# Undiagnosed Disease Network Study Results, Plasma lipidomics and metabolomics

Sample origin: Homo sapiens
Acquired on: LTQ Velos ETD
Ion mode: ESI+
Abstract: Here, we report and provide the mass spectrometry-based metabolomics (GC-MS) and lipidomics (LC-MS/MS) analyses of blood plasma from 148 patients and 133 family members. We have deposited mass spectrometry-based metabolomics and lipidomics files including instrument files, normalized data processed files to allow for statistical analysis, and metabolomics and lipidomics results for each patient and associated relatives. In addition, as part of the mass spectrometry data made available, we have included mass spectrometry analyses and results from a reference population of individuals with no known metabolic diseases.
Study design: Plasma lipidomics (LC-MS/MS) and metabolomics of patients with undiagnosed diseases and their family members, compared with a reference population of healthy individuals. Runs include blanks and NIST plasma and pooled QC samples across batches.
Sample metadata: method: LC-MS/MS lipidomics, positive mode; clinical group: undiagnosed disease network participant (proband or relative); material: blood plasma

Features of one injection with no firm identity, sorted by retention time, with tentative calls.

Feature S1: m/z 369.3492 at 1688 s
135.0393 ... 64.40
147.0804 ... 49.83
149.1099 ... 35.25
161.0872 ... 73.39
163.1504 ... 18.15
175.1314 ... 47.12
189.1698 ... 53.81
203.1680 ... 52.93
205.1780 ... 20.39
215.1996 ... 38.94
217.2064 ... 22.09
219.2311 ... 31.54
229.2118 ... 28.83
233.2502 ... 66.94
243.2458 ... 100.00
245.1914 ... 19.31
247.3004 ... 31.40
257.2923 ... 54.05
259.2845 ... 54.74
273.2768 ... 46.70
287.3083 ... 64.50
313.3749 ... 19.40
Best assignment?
Composition C27H45+; not identified further. A better scan would help confirm this. Much of the strong signal is not assigned to this ion.

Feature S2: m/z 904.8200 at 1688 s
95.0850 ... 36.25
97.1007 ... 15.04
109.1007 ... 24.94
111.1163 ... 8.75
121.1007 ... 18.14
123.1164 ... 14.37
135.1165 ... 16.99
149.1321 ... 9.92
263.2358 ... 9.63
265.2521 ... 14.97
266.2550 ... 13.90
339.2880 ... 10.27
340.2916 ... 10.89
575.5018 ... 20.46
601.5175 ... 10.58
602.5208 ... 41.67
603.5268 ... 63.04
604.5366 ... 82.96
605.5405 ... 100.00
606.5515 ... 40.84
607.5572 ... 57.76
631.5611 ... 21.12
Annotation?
Ion formula probably C57H108NO6+. What was isolated is the M+2 isotope of that ion.

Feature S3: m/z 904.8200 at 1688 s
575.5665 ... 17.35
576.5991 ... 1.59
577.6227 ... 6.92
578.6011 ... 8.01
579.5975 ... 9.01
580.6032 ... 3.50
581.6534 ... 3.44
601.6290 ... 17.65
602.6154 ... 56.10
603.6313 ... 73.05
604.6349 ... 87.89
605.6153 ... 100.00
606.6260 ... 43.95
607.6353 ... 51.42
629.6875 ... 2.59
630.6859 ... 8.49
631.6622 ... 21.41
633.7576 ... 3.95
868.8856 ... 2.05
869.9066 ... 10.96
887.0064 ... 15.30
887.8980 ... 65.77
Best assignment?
Ion formula probably C57H108NO6+. What was isolated is the M+2 isotope of that ion.
